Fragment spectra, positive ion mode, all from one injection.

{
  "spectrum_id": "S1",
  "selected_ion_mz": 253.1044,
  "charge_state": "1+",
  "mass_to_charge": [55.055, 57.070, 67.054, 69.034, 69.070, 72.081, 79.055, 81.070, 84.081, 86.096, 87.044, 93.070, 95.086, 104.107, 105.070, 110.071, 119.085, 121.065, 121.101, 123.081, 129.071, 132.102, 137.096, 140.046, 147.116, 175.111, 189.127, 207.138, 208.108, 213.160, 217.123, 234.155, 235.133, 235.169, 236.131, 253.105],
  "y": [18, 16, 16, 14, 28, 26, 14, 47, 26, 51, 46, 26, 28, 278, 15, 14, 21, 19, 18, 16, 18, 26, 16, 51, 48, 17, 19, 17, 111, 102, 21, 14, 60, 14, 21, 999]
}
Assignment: Low-mass fragments fit 129.071 C10H9+, 121.101 C9H13+, 110.071 C5H8N3+, 104.107 C5H14NO+, 95.086 C7H11+, 93.070 C7H9+, 87.044 C4H7O2+, 86.096 C5H12N+, 84.081 C5H10N+, 81.070 C6H9+, 79.055 C6H7+, 72.081 C4H10N+, 69.070 C5H9+, 67.054 C5H7+, 57.070 C4H9+, 55.055 C4H7+. Often a marker: 104.107 (choline), 86.096 (leucine or isoleucine immonium); isomers are possible. No formula scored well. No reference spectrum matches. Eluted at 2.6 min.

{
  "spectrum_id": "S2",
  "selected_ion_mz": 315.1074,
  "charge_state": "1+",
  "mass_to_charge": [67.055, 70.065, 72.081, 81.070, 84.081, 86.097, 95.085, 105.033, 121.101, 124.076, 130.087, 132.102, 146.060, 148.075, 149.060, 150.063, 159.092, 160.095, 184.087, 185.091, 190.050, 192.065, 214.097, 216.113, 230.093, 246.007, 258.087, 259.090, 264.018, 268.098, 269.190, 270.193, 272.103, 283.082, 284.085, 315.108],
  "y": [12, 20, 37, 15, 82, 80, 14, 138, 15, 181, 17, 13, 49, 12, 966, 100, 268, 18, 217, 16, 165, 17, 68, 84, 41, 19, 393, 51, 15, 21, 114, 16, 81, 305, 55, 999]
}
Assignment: Neutral losses: CH4O to 283.082. Low-mass fragments fit 159.092 C10H11N2+, 86.097 C5H12N+, 84.081 C5H10N+. Often a marker: 159.092 (tryptophan immonium); isomers are possible. No formula scored well. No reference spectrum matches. Eluted at 2.7 min.

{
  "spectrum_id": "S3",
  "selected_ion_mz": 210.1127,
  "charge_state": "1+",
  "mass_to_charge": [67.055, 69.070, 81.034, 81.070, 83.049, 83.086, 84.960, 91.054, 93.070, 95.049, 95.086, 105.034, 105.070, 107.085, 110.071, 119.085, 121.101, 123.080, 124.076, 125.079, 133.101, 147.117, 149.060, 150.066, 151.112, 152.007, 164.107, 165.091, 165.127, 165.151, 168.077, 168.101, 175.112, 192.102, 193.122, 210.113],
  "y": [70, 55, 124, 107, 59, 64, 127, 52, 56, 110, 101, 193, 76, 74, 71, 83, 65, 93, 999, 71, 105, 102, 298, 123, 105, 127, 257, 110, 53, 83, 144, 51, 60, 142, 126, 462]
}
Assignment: Best ion formula, uncertain: C11H16NO3+. Eluted at 2.7 min.
Assigned peaks: 67.055 = C5H7+; 69.070 = C5H9+; 81.034 = C5H5O+; 81.070 = C6H9+; 83.049 = C5H7O+; 83.086 = C6H11+; 91.054 = C7H7+; 93.070 = C7H9+; 95.049 = C6H7O+; 95.086 = C7H11+; 105.034 = C7H5O+; 105.070 = C8H9+; 107.085 = C8H11+; 119.085 = C9H11+; 121.101 = C9H13+; 123.080 = C8H11O+; 124.076 = C7H10NO+; 133.101 = C10H13+; 149.060 = C9H9O2+; 151.112 = C10H15O+; 164.107 = C10H14NO+; 165.091 = C10H13O2+; 168.101 = C9H14NO2+; 192.102 = C11H14NO2+; 210.113 = precursor

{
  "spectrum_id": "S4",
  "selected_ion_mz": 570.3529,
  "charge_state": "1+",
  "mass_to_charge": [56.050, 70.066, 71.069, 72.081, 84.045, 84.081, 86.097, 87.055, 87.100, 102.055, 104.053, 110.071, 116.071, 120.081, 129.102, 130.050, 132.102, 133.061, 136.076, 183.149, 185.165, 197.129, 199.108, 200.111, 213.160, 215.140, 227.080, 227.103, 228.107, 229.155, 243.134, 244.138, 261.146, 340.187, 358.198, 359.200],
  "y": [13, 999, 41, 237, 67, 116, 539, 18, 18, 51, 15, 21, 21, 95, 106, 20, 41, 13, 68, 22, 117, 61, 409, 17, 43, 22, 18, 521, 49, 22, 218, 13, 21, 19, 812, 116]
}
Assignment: C27H48N5O8+; most likely C27H47N5O8 as [M+H]+. No structure assigned. A better scan would help confirm this. Eluted at 2.7 min.
Assigned peaks: 70.066 = C4H8N+; 72.081 = C4H10N+; 84.045 = C4H6NO+; 84.081 = C5H10N+; 86.097 = C5H12N+; 102.055 = C4H8NO2+; 120.081 = C8H10N+; 129.102 = C6H13N2O+; 132.102 = C6H14NO2+; 136.076 = C8H10NO+; 185.165 = C10H21N2O+; 197.129 = C10H17N2O2+; 199.108 = C9H15N2O3+; 213.160 = C11H21N2O2+; 227.103 = C10H15N2O4+; 243.134 = C11H19N2O4+; 358.198 = C16H28N3O6+

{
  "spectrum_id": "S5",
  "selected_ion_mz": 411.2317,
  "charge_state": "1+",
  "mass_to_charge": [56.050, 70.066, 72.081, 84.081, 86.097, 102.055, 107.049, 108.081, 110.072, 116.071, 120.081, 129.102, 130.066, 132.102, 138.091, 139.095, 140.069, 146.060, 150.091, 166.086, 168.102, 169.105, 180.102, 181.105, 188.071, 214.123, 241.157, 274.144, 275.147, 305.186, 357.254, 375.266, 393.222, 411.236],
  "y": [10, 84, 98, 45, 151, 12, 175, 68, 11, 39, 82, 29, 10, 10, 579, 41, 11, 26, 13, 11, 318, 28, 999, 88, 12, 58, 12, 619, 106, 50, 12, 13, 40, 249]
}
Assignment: Ranked ion formulas (unconfirmed): C21H35N2O4S+ (score 0.63, explains 97%). The first would be C21H34N2O4S as [M+H]+. Under C21H35N2O4S+: fragments: 393.222 C21H33N2O3S+, 305.186 C17H25N2O3+, 274.144 C16H20NO3+, 214.123 C14H16NO+, 180.102 C10H14NO2+, 168.102 C9H14NO2+, 138.091 C8H12NO+, 120.081 C8H10N+, 108.081 C7H10N+, 107.049 C7H7O+, 86.097 C5H12N+, 84.081 C5H10N+, 72.081 C4H10N+, 70.066 C4H8N+. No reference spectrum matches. Eluted at 2.6 min.

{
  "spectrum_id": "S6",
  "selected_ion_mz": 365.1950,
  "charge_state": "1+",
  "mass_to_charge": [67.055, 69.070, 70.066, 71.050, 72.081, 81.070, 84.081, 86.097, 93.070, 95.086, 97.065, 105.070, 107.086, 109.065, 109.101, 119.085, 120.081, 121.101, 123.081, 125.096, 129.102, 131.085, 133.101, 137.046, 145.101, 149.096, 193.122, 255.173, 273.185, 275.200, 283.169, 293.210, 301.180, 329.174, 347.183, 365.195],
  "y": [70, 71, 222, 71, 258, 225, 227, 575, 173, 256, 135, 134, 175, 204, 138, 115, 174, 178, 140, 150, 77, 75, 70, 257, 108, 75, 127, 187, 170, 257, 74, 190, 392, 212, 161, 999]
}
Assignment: Neutral losses: H2O to 347.183, 2 H2O to 329.174, CH2O2 + H2O to 301.180. Low-mass fragments fit 145.101 C11H13+, 133.101 C10H13+, 131.085 C10H11+, 121.101 C9H13+, 120.081 C8H10N+, 119.085 C9H11+, 109.101 C8H13+, 107.086 C8H11+, 105.070 C8H9+, 95.086 C7H11+, 93.070 C7H9+, 86.097 C5H12N+, 84.081 C5H10N+, 81.070 C6H9+, 72.081 C4H10N+, 71.050 C4H7O+, 70.066 C4H8N+, 69.070 C5H9+, 67.055 C5H7+. Often a marker: 120.081 (phenylalanine immonium), 86.097 (leucine or isoleucine immonium), 84.081 (lysine or pipecolate immonium); isomers are possible. No formula scored well. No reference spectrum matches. Eluted at 2.6 min.

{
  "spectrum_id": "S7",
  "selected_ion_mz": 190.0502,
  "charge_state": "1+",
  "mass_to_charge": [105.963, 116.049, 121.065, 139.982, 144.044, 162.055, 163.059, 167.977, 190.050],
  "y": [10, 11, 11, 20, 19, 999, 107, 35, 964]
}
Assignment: Tentatively Kynurenic acid, O=C(O)c1cc(=O)c2ccccc2[nH]1 (C10H7NO3, [M+H]+). Class: Quinolines and derivatives. Eluted at 2.7 min.
Chance of each structure for C10H7NO3 [M+H]+: Kynurenic acid, O=C(O)c1cc(=O)c2ccccc2[nH]1, p=55%; 8-hydroxy-2-quinolinecarboxylic acid, O=C(O)c1ccc2cccc(O)c2n1, p=5%; something else, p=40%
Assigned peaks: 162.055 = C9H8NO2+; 190.050 = precursor

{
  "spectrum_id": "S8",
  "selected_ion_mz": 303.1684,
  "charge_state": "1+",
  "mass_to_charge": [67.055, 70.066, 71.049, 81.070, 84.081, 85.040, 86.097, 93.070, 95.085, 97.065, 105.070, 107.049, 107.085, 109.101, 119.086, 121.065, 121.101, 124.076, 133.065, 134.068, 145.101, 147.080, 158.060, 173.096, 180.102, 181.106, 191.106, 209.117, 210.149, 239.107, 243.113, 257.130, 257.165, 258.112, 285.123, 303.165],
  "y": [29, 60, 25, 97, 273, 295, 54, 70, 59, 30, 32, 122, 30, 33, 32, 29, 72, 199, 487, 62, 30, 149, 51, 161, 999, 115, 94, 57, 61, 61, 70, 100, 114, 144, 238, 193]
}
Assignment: Best ion formula, uncertain: C17H23N2O3+. A better scan would help confirm this. Eluted at 2.7 min.
Assigned peaks: 70.066 = C4H8N+; 81.070 = C6H9+; 84.081 = C5H10N+; 85.040 = C3H5N2O+; 86.097 = C5H12N+; 93.070 = C7H9+; 95.085 = C7H11+; 107.049 = C7H7O+; 121.101 = C9H13+; 124.076 = C7H10NO+; 133.065 = C9H9O+; 147.080 = C10H11O+; 158.060 = C10H8NO+; 173.096 = C12H13O+; 180.102 = C10H14NO2+; 191.106 = C12H15O2+; 209.117 = C12H17O3+; 210.149 = C12H20NO2+; 239.107 = C16H15O2+; 243.113 = C14H15N2O2+; 257.130 = C15H17N2O2+; 257.165 = C16H21N2O+; 258.112 = C15H16NO3+

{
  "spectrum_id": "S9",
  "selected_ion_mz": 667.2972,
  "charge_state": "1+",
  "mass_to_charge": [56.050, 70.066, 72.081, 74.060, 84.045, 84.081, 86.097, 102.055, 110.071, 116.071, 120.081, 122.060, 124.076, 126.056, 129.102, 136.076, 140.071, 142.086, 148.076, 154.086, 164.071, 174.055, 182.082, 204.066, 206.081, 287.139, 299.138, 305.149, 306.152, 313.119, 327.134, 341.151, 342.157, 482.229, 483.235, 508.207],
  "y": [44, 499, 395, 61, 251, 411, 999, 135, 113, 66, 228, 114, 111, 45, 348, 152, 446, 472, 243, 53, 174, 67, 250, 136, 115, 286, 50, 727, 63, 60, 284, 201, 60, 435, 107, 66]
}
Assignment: C34H43N4O10+; most likely C34H42N4O10 as [M+H]+. No structure assigned. A better scan would help confirm this. Eluted at 2.6 min.
Assigned peaks: 56.050 = C3H6N+; 70.066 = C4H8N+; 72.081 = C4H10N+; 74.060 = C3H8NO+; 84.045 = C4H6NO+; 84.081 = C5H10N+; 86.097 = C5H12N+; 102.055 = C4H8NO2+; 110.071 = C5H8N3+; 116.071 = C5H10NO2+; 120.081 = C8H10N+; 122.060 = C7H8NO+; 124.076 = C7H10NO+; 126.056 = C6H8NO2+; 129.102 = C6H13N2O+; 136.076 = C8H10NO+; 140.071 = C7H10NO2+; 142.086 = C7H12NO2+; 148.076 = C9H10NO+; 154.086 = C8H12NO2+; 164.071 = C9H10NO2+; 174.055 = C10H8NO2+; 182.082 = C9H12NO3+; 204.066 = C11H10NO3+; 206.081 = C11H12NO3+; 287.139 = C16H19N2O3+; 299.138 = C17H19N2O3+; 305.149 = C16H21N2O4+; 313.119 = C17H17N2O4+; 327.134 = C18H19N2O4+; 341.151 = C19H21N2O4+; 482.229 = C26H32N3O6+; 508.207 = C27H30N3O7+

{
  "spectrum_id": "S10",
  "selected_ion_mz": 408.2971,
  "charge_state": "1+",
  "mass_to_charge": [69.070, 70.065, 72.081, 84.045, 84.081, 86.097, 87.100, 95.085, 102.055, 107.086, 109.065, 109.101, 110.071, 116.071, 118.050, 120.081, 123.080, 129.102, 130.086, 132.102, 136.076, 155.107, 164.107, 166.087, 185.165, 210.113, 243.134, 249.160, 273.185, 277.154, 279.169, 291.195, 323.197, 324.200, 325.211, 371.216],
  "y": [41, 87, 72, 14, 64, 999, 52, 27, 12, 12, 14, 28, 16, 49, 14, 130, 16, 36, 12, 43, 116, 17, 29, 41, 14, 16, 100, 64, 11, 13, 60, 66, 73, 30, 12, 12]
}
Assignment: Low-mass fragments fit 120.081 C8H10N+, 86.097 C5H12N+, 84.081 C5H10N+, 72.081 C4H10N+, 70.065 C4H8N+. Often a marker: 86.097 (leucine or isoleucine immonium); isomers are possible. Ranked ion formulas (unconfirmed): C20H42NO7+ (score 0.13, explains 78%). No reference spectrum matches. Eluted at 2.6 min.

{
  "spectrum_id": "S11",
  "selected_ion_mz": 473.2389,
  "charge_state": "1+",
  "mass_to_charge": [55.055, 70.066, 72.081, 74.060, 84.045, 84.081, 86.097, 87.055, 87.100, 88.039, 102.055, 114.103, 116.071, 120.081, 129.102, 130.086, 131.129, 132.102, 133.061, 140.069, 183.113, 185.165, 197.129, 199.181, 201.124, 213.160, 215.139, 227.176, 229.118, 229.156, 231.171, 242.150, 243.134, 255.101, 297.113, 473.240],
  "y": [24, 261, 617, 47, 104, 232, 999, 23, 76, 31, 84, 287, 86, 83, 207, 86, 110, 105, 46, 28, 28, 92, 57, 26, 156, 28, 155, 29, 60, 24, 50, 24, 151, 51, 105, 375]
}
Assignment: C24H33N4O6+; most likely C24H32N4O6 as [M+H]+. No structure assigned. A better scan would help confirm this. Eluted at 2.6 min.
Assigned peaks: 70.066 = C4H8N+; 72.081 = C4H10N+; 74.060 = C3H8NO+; 84.045 = C4H6NO+; 84.081 = C5H10N+; 86.097 = C5H12N+; 102.055 = C4H8NO2+; 114.103 = C5H12N3+; 116.071 = C5H10NO2+; 120.081 = C8H10N+; 129.102 = C6H13N2O+; 130.086 = C6H12NO2+; 131.129 = C5H15N4+; 132.102 = C6H14NO2+; 133.061 = C4H9N2O3+; 185.165 = C10H21N2O+; 197.129 = C10H17N2O2+; 201.124 = C9H17N2O3+; 215.139 = C10H19N2O3+; 229.118 = C10H17N2O4+; 231.171 = C11H23N2O3+; 243.134 = C11H19N2O4+; 255.101 = C16H15O3+; 297.113 = C18H17O4+; 473.240 = precursor

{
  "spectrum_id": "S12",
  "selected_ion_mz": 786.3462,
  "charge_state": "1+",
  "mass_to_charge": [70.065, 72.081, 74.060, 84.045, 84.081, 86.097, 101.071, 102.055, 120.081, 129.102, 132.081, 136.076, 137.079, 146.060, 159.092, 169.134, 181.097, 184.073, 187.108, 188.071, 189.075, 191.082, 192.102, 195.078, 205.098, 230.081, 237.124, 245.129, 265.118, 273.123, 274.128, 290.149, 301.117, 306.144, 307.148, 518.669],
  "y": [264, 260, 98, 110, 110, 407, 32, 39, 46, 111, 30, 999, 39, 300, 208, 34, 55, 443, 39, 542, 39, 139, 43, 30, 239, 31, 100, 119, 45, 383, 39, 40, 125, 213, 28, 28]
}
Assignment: Low-mass fragments fit 159.092 C10H11N2+, 86.097 C5H12N+, 84.081 C5H10N+, 84.045 C4H6NO+, 74.060 C3H8NO+, 72.081 C4H10N+, 70.065 C4H8N+. Often a marker: 159.092 (tryptophan immonium), 70.065 (proline immonium); isomers are possible. No formula scored well. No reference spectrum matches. Eluted at 2.7 min.

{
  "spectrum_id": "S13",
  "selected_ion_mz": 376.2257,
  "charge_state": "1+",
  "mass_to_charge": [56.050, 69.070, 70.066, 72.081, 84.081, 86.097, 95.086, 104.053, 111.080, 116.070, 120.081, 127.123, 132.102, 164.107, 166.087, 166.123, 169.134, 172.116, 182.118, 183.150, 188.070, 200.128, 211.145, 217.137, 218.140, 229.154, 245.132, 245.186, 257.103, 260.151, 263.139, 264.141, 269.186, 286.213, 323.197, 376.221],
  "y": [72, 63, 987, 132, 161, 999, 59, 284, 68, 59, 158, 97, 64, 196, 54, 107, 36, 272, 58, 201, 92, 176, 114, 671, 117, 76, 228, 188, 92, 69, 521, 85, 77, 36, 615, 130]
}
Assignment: C20H30N3O4+; most likely C20H29N3O4 as [M+H]+. No structure assigned. Eluted at 2.6 min.
Assigned peaks: 56.050 = C3H6N+; 69.070 = C5H9+; 70.066 = C4H8N+; 72.081 = C4H10N+; 84.081 = C5H10N+; 86.097 = C5H12N+; 95.086 = C7H11+; 111.080 = C7H11O+; 116.070 = C5H10NO2+; 120.081 = C8H10N+; 127.123 = C7H15N2+; 132.102 = C6H14NO2+; 164.107 = C10H14NO+; 166.087 = C9H12NO2+; 166.123 = C10H16NO+; 182.118 = C10H16NO2+; 183.150 = C10H19N2O+; 188.070 = C11H10NO2+; 200.128 = C10H18NO3+; 211.145 = C11H19N2O2+; 229.154 = C11H21N2O3+; 245.132 = C19H17+; 245.186 = C12H25N2O3+; 263.139 = C14H19N2O3+; 269.186 = C14H25N2O3+; 323.197 = C17H27N2O4+; 376.221 = precursor

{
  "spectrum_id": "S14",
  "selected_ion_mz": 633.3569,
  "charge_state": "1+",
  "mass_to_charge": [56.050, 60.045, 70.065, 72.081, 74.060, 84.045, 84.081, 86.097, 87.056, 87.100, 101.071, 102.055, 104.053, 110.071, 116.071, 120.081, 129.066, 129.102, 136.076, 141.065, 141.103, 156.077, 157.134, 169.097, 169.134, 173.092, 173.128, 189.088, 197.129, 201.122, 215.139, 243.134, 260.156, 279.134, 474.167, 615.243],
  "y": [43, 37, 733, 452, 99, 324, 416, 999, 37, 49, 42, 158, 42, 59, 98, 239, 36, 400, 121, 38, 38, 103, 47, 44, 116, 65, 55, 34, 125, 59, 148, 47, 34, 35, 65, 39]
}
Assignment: C31H49N6O8+; most likely C31H48N6O8 as [M+H]+. No structure assigned. A better scan would help confirm this. Eluted at 2.6 min.
Chance of each structure for C31H48N6O8 [M+H]+: CC(C)C(NC(=O)C(NC(=O)C(NC(=O)C1CCCN1C(=O)C(Cc1ccc(O)cc1)NC(=O)CN)C(C)C)C(C)C)C(=O)O (in silico), p=16%; something else, p=84%
Assigned peaks: 56.050 = C3H6N+; 70.065 = C4H8N+; 72.081 = C4H10N+; 74.060 = C3H8NO+; 84.045 = C4H6NO+; 84.081 = C5H10N+; 86.097 = C5H12N+; 101.071 = C4H9N2O+; 102.055 = C4H8NO2+; 110.071 = C5H8N3+; 116.071 = C5H10NO2+; 120.081 = C8H10N+; 129.102 = C6H13N2O+; 136.076 = C8H10NO+; 156.077 = C6H10N3O2+; 157.134 = C8H17N2O+; 169.097 = C8H13N2O2+; 169.134 = C9H17N2O+; 173.092 = C7H13N2O3+; 173.128 = C8H17N2O2+; 197.129 = C10H17N2O2+; 215.139 = C10H19N2O3+

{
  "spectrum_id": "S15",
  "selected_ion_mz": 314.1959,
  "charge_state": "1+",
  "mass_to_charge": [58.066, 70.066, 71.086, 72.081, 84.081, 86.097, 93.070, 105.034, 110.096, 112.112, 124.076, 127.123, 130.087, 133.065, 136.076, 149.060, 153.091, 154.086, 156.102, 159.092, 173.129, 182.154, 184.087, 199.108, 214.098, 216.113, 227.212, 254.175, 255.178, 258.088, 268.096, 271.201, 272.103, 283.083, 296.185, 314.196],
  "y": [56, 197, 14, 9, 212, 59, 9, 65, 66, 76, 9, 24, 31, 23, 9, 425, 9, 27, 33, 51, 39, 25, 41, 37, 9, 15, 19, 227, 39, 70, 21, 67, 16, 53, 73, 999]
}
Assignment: Neutral losses: H2O to 296.185, C2H4O2 to 254.175. Ranked ion formulas (unconfirmed): C16H28NO5+ (score 0.85, explains 69%). The first would be C16H27NO5 as [M+H]+. Under C16H28NO5+: fragments: 296.185 C16H26NO4+, 254.175 C14H24NO3+, 182.154 C11H20NO+, 156.102 C8H14NO2+, 154.086 C8H12NO2+, 149.060 C9H9O2+, 133.065 C9H9O+, 130.087 C6H12NO2+, 112.112 C7H14N+, 110.096 C7H12N+, 105.034 C7H5O+, 86.097 C5H12N+, 84.081 C5H10N+, 70.066 C4H8N+, 58.066 C3H8N+. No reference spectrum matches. Eluted at 2.6 min.

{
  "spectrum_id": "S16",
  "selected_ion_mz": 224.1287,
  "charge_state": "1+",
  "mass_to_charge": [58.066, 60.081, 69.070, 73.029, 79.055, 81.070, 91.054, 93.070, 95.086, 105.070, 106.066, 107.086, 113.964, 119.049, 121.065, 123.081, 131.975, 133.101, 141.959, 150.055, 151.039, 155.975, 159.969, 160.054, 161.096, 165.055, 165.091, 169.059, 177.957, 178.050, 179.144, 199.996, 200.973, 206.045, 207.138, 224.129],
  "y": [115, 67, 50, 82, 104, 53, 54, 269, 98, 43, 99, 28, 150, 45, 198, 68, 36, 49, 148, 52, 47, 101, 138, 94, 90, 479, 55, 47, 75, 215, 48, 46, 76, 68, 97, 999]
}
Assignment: Best ion formula, uncertain: C12H18NO3+. Eluted at 2.7 min.
Assigned peaks: 58.066 = C3H8N+; 60.081 = C3H10N+; 69.070 = C5H9+; 73.029 = C3H5O2+; 79.055 = C6H7+; 81.070 = C6H9+; 91.054 = C7H7+; 93.070 = C7H9+; 95.086 = C7H11+; 105.070 = C8H9+; 106.066 = C7H8N+; 107.086 = C8H11+; 119.049 = C8H7O+; 121.065 = C8H9O+; 123.081 = C8H11O+; 133.101 = C10H13+; 150.055 = C8H8NO2+; 151.039 = C8H7O3+; 161.096 = C11H13O+; 165.055 = C9H9O3+; 165.091 = C10H13O2+; 224.129 = precursor

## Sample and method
Species: Mus musculus
Acquired on: Q Exactive
Study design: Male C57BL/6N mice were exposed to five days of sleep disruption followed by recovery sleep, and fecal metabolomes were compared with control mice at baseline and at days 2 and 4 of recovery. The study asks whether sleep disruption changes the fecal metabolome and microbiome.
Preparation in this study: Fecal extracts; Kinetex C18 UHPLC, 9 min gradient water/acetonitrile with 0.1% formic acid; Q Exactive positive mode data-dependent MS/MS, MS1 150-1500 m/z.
Strain: C57BL/6N
Method: C18 UHPLC, Q Exactive, positive mode
Material: feces
Project: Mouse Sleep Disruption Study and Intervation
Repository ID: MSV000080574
